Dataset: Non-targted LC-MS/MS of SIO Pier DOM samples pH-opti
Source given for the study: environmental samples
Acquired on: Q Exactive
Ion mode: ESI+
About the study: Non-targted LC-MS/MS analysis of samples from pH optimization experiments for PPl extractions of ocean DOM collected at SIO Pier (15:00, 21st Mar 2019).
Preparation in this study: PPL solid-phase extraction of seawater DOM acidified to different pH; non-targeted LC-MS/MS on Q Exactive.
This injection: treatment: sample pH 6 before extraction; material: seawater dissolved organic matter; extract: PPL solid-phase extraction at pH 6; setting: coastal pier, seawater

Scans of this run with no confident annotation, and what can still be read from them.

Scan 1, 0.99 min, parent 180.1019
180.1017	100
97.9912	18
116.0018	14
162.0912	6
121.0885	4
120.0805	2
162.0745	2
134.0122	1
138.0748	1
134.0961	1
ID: Ion formula probably C10H14NO2+.

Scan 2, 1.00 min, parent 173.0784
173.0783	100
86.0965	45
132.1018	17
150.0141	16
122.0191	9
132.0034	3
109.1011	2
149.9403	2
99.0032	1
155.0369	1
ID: Formula: undetermined. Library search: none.

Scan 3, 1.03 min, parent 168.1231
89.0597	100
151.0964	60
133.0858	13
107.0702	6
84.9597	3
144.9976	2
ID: Likely Triethylene glycol, OCCOCCOCCO (C6H14O4, [M+NH4]+). Class: Organooxygen compounds.
Assigned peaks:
151.0964: C6H15O4+
133.0858: C6H13O3+
107.0702: C4H11O3+ (piece *OCCOCCO)
89.0597: C4H9O2+ (piece *CCOCCO)
Candidates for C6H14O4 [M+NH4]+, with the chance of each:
Triethylene glycol, OCCOCCOCCO 0.80
not listed 0.20

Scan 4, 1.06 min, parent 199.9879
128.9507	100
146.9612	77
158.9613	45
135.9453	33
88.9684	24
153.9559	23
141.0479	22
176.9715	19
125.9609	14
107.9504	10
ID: Likely inorganic or metal-containing ion.

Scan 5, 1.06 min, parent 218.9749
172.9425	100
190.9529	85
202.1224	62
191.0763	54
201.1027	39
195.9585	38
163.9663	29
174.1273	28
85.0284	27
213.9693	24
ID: Formula: undetermined. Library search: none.

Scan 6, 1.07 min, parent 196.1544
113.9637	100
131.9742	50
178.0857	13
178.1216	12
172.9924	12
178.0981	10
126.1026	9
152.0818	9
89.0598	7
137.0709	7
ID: Ion formula probably C8H22NO4+. The call may need more than this one scan. Much of the strong signal is not assigned to this ion.

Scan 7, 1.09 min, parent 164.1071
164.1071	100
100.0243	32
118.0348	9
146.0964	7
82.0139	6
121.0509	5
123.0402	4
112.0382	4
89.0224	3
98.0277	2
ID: Likely formula C10H13NO ([M+H]+, ion C10H14NO+).

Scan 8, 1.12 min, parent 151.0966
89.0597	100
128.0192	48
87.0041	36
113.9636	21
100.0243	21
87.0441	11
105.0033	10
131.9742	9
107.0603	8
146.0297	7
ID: Likely Triethylene glycol, OCCOCCOCCO (C6H14O4, [M+H]+).

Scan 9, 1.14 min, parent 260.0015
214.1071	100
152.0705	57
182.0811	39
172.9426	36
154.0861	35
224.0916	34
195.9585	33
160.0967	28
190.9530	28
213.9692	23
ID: Likely inorganic or metal-containing ion. A better scan would help confirm this.

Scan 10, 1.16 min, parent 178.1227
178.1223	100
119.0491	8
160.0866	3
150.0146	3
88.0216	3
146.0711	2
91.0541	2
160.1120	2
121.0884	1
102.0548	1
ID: Likely formula C11H15NO ([M+H]+, ion C11H16NO+).
Assigned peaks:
178.1223: precursor
160.1120: C11H14N+
121.0884: C8H11N+•
119.0491: C8H7O+
91.0541: C7H7+

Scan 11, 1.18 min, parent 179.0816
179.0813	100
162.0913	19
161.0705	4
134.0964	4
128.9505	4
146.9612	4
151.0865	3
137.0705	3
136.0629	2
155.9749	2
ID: Ion formula probably C9H11N2O2+.

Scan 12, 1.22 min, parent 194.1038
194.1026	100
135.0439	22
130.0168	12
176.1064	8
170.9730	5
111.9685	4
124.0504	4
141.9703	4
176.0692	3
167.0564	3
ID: Ion formula probably C8H12N5O+. The call may need more than this one scan.

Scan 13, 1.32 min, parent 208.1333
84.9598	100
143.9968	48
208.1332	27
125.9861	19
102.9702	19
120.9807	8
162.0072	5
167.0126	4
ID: Ion formula probably C12H18NO2+. The call may need more than this one scan. Much of the strong signal is not assigned to this ion.

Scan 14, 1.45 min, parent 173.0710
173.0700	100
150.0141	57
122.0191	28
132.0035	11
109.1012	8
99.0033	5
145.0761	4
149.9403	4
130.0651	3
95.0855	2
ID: Ion formula probably C10H9N2O+. The call may need more than this one scan.

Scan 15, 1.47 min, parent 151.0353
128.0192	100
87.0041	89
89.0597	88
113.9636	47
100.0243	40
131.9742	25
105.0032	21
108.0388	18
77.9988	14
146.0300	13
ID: Formula: undetermined. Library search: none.
